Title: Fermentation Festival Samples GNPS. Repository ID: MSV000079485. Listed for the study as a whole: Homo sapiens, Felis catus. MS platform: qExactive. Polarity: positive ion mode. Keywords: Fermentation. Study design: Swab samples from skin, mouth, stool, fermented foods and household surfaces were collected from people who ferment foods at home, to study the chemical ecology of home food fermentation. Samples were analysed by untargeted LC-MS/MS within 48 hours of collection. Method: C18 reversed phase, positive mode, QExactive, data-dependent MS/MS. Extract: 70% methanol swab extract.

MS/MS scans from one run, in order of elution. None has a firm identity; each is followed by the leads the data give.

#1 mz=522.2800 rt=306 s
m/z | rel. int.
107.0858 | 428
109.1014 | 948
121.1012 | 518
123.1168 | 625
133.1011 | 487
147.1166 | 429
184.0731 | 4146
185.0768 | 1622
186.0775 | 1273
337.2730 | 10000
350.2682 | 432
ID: Fragments with one fitting formula: 123.1168 C9H15+, 109.1014 C8H13+.

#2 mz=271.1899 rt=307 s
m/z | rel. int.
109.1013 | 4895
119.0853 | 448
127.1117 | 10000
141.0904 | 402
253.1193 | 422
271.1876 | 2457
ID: Fragments with one fitting formula: 127.1117 C8H15O+, 109.1013 C8H13+.

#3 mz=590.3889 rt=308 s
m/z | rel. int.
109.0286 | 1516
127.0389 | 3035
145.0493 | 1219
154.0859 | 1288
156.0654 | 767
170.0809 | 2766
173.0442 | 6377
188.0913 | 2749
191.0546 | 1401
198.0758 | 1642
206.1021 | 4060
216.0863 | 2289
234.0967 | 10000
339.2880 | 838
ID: Fragments with one fitting formula: 156.0654 C7H10NO3+, 127.0389 C6H7O3+, 109.0286 C6H5O2+.

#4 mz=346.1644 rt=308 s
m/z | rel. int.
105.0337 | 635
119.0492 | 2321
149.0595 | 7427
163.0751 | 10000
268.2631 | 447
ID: Unassigned.

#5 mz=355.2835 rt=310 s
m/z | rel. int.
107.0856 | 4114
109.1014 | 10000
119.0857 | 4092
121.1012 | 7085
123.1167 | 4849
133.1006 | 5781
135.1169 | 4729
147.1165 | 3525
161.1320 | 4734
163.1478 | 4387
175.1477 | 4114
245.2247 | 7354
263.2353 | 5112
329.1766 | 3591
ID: Fragments with one fitting formula: 163.1478 C12H19+, 147.1165 C11H15+, 135.1169 C10H15+, 133.1006 C10H13+, 123.1167 C9H15+, 119.0857 C9H11+, 109.1014 C8H13+, 107.0856 C8H11+.

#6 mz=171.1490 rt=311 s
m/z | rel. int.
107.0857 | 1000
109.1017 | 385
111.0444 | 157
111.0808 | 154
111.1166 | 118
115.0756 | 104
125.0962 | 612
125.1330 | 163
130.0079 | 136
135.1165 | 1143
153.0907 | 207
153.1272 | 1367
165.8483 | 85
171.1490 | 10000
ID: Fragments with one fitting formula: 125.1330 C9H17+, 125.0962 C8H13O+, 111.1166 C8H15+, 111.0808 C7H11O+, 109.1017 C8H13+.

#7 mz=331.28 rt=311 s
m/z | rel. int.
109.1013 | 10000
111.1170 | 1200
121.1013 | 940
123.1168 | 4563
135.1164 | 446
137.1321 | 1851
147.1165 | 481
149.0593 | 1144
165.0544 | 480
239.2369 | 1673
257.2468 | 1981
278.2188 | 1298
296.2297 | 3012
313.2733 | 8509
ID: Fragments with one fitting formula: 123.1168 C9H15+, 111.1170 C8H15+, 109.1013 C8H13+.

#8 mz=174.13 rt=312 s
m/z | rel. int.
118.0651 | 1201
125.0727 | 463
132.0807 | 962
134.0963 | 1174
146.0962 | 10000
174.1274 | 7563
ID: Not annotated.

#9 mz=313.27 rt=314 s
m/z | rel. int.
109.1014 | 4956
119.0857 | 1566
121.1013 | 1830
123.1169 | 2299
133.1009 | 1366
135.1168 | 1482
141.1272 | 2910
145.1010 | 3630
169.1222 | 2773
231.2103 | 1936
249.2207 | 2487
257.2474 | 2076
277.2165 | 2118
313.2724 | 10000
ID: Fragments with one fitting formula: 109.1014 C8H13+.

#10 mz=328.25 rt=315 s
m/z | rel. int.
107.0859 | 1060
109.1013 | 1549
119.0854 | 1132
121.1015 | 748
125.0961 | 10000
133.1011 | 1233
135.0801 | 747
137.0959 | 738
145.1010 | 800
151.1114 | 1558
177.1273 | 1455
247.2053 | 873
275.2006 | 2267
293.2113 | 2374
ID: Fragments with one fitting formula: 137.0959 C9H13O+, 125.0961 C8H13O+, 119.0854 C9H11+, 109.1013 C8H13+, 107.0859 C8H11+.

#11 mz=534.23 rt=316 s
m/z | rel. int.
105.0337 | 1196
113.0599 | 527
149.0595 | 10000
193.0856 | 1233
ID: Fragments with one fitting formula: 113.0599 C6H9O2+.

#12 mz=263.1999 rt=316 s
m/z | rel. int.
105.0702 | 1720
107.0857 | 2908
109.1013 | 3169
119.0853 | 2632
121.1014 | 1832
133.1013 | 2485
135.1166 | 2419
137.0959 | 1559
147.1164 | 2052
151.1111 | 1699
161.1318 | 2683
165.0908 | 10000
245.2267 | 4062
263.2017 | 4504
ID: Fragments with one fitting formula: 161.1318 C12H17+, 147.1164 C11H15+, 137.0959 C9H13O+, 135.1166 C10H15+, 133.1013 C10H13+, 119.0853 C9H11+, 109.1013 C8H13+, 107.0857 C8H11+, 105.0702 C8H9+.

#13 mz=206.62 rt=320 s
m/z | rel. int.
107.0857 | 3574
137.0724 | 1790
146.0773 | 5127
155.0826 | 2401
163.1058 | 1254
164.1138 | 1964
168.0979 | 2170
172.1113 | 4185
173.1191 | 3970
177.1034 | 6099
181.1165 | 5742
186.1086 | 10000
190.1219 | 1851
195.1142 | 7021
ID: Not annotated.

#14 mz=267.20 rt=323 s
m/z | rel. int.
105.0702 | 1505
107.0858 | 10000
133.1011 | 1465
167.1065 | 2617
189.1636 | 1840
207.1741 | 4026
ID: No confident match or formula.

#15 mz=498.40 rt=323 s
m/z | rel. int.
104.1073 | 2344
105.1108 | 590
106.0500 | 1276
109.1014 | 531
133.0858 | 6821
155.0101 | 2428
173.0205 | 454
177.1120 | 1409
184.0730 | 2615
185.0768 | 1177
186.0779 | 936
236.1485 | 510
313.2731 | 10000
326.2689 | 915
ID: Fragments with one fitting formula: 133.0858 C6H13O3+, 109.1014 C8H13+, 106.0500 C3H8NO3+, 104.1073 C5H14NO+.

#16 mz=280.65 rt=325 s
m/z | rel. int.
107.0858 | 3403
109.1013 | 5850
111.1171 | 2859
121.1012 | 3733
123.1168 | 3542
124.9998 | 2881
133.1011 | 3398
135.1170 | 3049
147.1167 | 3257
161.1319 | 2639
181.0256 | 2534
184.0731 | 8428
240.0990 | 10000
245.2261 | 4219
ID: No confident match or formula.

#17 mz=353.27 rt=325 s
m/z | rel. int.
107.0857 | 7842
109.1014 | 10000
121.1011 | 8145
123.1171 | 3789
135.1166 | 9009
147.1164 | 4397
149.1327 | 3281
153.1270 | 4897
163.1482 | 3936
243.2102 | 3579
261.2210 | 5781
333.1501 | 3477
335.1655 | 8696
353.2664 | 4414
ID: Fragments with one fitting formula: 163.1482 C12H19+, 149.1327 C11H17+, 147.1164 C11H15+, 135.1166 C10H15+, 123.1171 C9H15+, 109.1014 C8H13+, 107.0857 C8H11+.

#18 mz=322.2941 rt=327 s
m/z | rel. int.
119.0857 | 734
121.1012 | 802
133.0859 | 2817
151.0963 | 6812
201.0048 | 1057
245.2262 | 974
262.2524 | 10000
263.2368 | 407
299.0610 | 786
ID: Fragments with one fitting formula: 119.0857 C9H11+.

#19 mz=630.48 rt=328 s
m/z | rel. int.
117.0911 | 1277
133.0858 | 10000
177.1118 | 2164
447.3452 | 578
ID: Fragments with one fitting formula: 133.0858 C6H13O3+, 117.0911 C6H13O2+.

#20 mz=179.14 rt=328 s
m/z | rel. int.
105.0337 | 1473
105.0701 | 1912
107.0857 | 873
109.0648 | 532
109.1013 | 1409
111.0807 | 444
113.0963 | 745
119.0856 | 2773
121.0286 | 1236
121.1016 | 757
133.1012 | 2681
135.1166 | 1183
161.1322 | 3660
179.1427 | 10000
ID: Fragments with one fitting formula: 135.1166 C10H15+, 133.1012 C10H13+, 119.0856 C9H11+, 113.0963 C7H13O+, 109.1013 C8H13+, 107.0857 C8H11+, 105.0701 C8H9+.

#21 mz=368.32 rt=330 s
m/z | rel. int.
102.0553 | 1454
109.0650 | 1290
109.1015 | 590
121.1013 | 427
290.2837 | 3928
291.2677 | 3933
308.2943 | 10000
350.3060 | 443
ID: Fragments with one fitting formula: 109.1015 C8H13+, 109.0650 C7H9O+, 102.0553 C4H8NO2+.

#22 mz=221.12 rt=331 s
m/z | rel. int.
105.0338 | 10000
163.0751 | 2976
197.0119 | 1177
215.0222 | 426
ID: Unassigned.

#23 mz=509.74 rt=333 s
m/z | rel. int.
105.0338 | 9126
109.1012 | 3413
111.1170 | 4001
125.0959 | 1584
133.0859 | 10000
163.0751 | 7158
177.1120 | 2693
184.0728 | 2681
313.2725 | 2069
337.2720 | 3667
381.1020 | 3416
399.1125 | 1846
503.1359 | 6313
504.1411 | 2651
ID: Fragments with one fitting formula: 133.0859 C6H13O3+, 125.0959 C8H13O+, 111.1170 C8H15+, 109.1012 C8H13+.

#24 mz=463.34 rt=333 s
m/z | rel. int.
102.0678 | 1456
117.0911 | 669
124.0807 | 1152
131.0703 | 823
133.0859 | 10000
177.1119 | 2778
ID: Fragments with one fitting formula: 133.0859 C6H13O3+, 131.0703 C6H11O3+, 117.0911 C6H13O2+.

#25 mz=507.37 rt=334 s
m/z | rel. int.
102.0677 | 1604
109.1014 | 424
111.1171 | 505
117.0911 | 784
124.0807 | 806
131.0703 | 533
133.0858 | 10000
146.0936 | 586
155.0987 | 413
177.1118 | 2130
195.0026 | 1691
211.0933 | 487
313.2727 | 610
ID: Fragments with one fitting formula: 133.0858 C6H13O3+, 131.0703 C6H11O3+, 117.0911 C6H13O2+, 111.1171 C8H15+.

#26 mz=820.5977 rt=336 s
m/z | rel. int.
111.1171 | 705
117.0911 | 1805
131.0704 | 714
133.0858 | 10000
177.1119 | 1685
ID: Fragments with one fitting formula: 133.0858 C6H13O3+, 131.0704 C6H11O3+, 117.0911 C6H13O2+, 111.1171 C8H15+.

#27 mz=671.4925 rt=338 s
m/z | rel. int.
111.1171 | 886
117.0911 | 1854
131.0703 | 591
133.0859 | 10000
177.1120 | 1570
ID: Fragments with one fitting formula: 133.0859 C6H13O3+, 131.0703 C6H11O3+, 117.0911 C6H13O2+, 111.1171 C8H15+.

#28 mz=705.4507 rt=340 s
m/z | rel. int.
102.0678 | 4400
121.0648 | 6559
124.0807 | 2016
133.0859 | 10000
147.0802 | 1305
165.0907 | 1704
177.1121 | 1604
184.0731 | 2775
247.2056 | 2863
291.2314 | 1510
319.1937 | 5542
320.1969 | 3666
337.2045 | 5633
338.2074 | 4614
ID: Fragments with one fitting formula: 133.0859 C6H13O3+, 121.0648 C8H9O+.

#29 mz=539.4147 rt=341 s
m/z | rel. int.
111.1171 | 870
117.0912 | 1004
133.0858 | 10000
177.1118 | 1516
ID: Fragments with one fitting formula: 133.0858 C6H13O3+, 117.0912 C6H13O2+, 111.1171 C8H15+.
